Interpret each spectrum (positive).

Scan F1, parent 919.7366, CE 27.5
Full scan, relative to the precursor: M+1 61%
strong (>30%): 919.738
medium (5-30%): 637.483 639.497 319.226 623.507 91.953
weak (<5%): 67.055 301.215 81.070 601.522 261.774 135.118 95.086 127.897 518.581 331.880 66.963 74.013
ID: Likely formula C57H100O7 ([M+Na]+, ion C57H100NaO7+). Likely class: Glycerolipids. (p = 0.93). Observed at 17.8 min.
Annotated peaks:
- 67.055 = C5H7+
- 81.070 = C6H9+
- 95.086 = C7H11+
- 135.118 = C10H15+
- 919.738 = C57H100NaO7+ (precursor)

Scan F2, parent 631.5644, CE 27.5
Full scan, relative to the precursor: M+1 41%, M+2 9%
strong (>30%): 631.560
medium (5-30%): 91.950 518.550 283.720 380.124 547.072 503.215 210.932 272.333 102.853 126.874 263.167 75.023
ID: Best ion formula, uncertain: C39H76NaO4+. This ion alone may not settle the call. Observed at 17.8 min.

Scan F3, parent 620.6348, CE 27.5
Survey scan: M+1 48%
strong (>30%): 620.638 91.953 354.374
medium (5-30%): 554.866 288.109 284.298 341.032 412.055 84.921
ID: Best ion formula, uncertain: C41H82NO2+. This scan alone may not settle the call. Much of the strong signal is not assigned to this ion. Observed at 17.8 min.

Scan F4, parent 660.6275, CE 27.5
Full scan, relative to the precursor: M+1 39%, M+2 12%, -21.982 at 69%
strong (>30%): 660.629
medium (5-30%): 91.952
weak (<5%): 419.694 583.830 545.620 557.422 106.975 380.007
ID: Ion formula C41H83NNaO3+; adduct and structure open. This ion alone may not settle the call. Observed at 17.9 min.

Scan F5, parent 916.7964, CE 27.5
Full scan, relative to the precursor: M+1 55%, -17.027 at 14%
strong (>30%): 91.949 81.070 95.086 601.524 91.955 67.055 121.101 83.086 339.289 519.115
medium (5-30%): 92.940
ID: Best ion formula, uncertain: C57H106NO7+. Likely class: Glycerolipids. This ion alone may not settle the call. (p = 0.85). Observed at 17.9 min.
Annotated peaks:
- 67.055 = C5H7+
- 81.070 = C6H9+
- 83.086 = C6H11+
- 95.086 = C7H11+
- 121.101 = C9H13+
- 339.289 = C21H39O3+
- 601.524 = C39H69O4+

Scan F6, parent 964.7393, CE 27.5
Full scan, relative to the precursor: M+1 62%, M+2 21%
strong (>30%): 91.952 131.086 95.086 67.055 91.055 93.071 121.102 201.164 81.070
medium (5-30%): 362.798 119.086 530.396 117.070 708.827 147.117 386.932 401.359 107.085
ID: Ion formula C63H98NO6+; adduct and structure open. Likely class: Glycerolipids. (p = 1.00). Observed at 17.9 min.
Annotated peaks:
- 67.055 = C5H7+
- 81.070 = C6H9+
- 91.055 = C7H7+
- 93.071 = C7H9+
- 95.086 = C7H11+
- 107.085 = C8H11+
- 117.070 = C9H9+
- 119.086 = C9H11+
- 121.102 = C9H13+
- 131.086 = C10H11+
- 147.117 = C11H15+
- 201.164 = C15H21+

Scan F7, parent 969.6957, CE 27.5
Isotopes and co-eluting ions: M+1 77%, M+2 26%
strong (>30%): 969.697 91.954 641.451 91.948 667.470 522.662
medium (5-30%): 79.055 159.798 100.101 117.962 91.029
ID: Ion formula C63H94NaO6+; adduct and structure open. This ion alone may not settle the call. Much of the strong signal is not assigned to this ion. Observed at 17.9 min.

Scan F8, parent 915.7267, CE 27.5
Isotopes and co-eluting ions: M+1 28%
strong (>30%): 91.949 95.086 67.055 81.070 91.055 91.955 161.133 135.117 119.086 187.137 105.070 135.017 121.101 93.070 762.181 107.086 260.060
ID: Ion formula C59H96NO6+; adduct and structure open. Likely class: Glycerolipids. What was isolated is the M+1 isotope of that ion. (p = 0.97). Observed at 17.9 min.

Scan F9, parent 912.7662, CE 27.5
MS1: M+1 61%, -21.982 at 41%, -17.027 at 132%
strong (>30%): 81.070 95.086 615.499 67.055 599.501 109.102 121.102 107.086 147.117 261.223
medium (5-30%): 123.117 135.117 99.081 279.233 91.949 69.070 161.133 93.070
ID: Best ion formula, uncertain: C57H102NO7+. Observed at 17.9 min.
Annotated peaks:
- 67.055 = C5H7+
- 69.070 = C5H9+
- 81.070 = C6H9+
- 93.070 = C7H9+
- 95.086 = C7H11+
- 99.081 = C6H11O+
- 107.086 = C8H11+
- 109.102 = C8H13+
- 121.102 = C9H13+
- 123.117 = C9H15+
- 135.117 = C10H15+
- 147.117 = C11H15+
- 161.133 = C12H17+
- 261.223 = C18H29O+
- 279.233 = C18H31O2+
- 599.501 = C39H67O4+
- 615.499 = C39H67O5+

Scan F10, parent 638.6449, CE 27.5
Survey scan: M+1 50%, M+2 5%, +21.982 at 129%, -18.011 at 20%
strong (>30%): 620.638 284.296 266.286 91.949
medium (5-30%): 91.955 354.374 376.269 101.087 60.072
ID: A weak lead: Cer 41:0;O2, C41H83NO3, [M+H]+. (p = 0.51). Observed at 17.9 min.
Annotated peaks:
- 266.286 = C18H36N+
- 284.296 = C18H38NO+
- 354.374 = C23H48NO+
- 620.638 = C41H82NO2+ (H2O lost)

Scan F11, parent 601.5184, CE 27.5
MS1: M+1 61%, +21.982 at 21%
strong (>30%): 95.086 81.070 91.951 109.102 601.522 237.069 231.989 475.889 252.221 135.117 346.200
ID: Likely formula C39H70O5 ([M+H-H2O]+, ion C39H69O4+). (p = 0.72). Observed at 17.9 min.
Annotated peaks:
- 81.070 = C6H9+
- 95.086 = C7H11+
- 109.102 = C8H13+
- 135.117 = C10H15+
- 601.522 = C39H69O4+ (precursor)

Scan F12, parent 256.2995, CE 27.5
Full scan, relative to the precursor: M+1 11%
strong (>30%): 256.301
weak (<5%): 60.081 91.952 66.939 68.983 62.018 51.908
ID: Ion formula C17H38N+; adduct and structure open. Observed at 17.9 min.

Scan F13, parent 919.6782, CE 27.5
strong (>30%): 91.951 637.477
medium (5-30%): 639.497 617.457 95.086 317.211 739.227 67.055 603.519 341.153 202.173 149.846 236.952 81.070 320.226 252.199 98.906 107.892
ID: Best ion formula, uncertain: C59H92NaO6+. This ion alone may not settle the call. The spectrum may be mixed. Observed at 18.0 min.

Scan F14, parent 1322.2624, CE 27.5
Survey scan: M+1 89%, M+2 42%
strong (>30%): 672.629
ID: Best ion formula, uncertain: C84H166N2NaO6+. This ion alone may not settle the call. Much of the strong signal is not assigned to this ion. Observed at 18.0 min.

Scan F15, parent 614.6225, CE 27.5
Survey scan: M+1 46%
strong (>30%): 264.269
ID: Likely formula C42H83NO3 ([M+H-2H2O]+, ion C42H80NO+). (p = 0.83). Observed at 18.0 min.
Annotated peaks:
- 264.269 = C18H34N+

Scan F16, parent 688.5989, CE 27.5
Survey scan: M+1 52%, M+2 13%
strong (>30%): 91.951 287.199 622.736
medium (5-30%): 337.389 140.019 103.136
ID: Best ion formula, uncertain: C42H83KNO3+. This ion alone may not settle the call. Much of the strong signal is not assigned to this ion. Observed at 18.0 min.

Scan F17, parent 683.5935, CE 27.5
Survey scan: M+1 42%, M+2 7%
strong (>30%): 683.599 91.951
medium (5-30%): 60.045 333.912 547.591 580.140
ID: Likely inorganic or metal-containing ion. (p = 0.65). Observed at 18.0 min.

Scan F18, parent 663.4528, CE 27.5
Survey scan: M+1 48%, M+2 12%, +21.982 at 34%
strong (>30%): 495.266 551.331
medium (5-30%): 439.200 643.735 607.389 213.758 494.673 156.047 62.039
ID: [M+H]+ of C42H63O4P; probably Tris(2,4-di-tert-butylphenyl)phosphate, CC(C)(C)c1ccc(OP(=O)(Oc2ccc(C(C)(C)C)cc2C(C)(C)C)Oc2ccc(C(C)(C)C)cc2C(C)(C)C)c(C(C)(C)C)c1 or a near isomer. Likely class: Organic phosphoric acids and derivatives. (p = 0.73). Observed at 18.0 min.
Candidates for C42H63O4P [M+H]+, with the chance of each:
- Tris(2,4-di-tert-butylphenyl)phosphate, CC(C)(C)c1ccc(OP(=O)(Oc2ccc(C(C)(C)C)cc2C(C)(C)C)Oc2ccc(C(C)(C)C)cc2C(C)(C)C)c(C(C)(C)C)c1, p=0.48
- tris(3,5-ditert-butylphenyl) phosphate, CC(C)(C)c1cc(OP(=O)(Oc2cc(C(C)(C)C)cc(C(C)(C)C)c2)Oc2cc(C(C)(C)C)cc(C(C)(C)C)c2)cc(C(C)(C)C)c1, p=0.04
- something else, p=0.48
Annotated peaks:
- 495.266 = C30H40O4P+ (C12H24 lost)
- 551.331 = C34H48O4P+ (C8H16 lost)
- 607.389 = C38H56O4P+ (C4H8 lost)

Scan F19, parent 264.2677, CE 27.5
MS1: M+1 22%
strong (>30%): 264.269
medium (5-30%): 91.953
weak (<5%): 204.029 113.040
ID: Best ion formula, uncertain: C18H34N+. Possibly formed in the source. Observed at 18.0 min.

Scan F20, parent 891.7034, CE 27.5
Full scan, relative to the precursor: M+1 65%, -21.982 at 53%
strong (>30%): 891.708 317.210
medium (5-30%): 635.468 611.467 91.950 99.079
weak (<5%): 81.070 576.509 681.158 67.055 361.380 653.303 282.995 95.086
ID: Best ion formula, uncertain: C55H96NaO7+. Observed at 18.0 min.
Annotated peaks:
- 67.055 = C5H7+
- 81.070 = C6H9+
- 95.086 = C7H11+
- 635.468 = C39H64NaO5+
- 891.708 = C55H96NaO7+ (precursor)

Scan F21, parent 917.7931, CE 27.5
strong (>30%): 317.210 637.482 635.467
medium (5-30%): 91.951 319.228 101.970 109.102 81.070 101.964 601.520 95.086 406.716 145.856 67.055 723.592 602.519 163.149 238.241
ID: Small ions: 163.149 C12H19+, 109.102 C8H13+, 95.086 C7H11+, 81.070 C6H9+, 67.055 C5H7+. The spectrum may be mixed. Observed at 18.0 min.

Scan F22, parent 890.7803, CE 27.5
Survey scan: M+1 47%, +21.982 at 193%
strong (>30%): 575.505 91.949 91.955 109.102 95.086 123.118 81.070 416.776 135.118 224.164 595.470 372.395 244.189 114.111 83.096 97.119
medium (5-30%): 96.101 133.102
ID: Best ion formula, uncertain: C55H104NO7+. This ion alone may not settle the call. Observed at 18.0 min.

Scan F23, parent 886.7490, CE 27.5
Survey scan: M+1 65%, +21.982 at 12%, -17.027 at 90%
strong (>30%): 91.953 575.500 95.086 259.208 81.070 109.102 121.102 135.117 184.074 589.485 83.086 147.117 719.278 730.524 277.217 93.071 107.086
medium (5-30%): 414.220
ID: Small ions: 147.117 C11H15+, 135.117 C10H15+, 121.102 C9H13+, 109.102 C8H13+, 107.086 C8H11+, 95.086 C7H11+, 93.071 C7H9+, 83.086 C6H11+, 81.070 C6H9+. Observed at 18.0 min.

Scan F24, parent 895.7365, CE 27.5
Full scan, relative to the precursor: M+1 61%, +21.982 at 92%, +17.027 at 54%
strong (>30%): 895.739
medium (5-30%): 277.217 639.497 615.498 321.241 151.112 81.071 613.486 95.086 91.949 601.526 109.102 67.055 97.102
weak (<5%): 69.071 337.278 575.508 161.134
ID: Best ion formula, uncertain: C55H100NaO7+. Observed at 18.0 min.
Annotated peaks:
- 67.055 = C5H7+
- 69.071 = C5H9+
- 81.071 = C6H9+
- 95.086 = C7H11+
- 97.102 = C7H13+
- 109.102 = C8H13+
- 151.112 = C10H15O+
- 161.134 = C12H17+
- 277.217 = C18H29O2+
- 575.508 = C37H67O4+
- 601.526 = C39H69O4+
- 639.497 = C39H68NaO5+
- 895.739 = C55H100NaO7+ (precursor)

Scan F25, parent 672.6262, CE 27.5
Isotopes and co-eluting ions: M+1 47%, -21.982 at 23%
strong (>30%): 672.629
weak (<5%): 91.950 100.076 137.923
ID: Best ion formula, uncertain: C42H83NNaO3+. This ion alone may not settle the call. Observed at 18.1 min.

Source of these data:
Sample origin: Mus musculus
Mass spectrometer: Thermo Q Exactive Orbitrap
Study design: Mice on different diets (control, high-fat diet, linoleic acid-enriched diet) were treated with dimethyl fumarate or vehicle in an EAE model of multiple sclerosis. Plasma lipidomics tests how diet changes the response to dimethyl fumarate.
Run details: medium: control diet; material: blood plasma; treatment: dimethyl fumarate; sample source: Plasma; chromatography: Reversed phase; Thermo Acclaim C30 (150 x 2.1mm,3um)
Project: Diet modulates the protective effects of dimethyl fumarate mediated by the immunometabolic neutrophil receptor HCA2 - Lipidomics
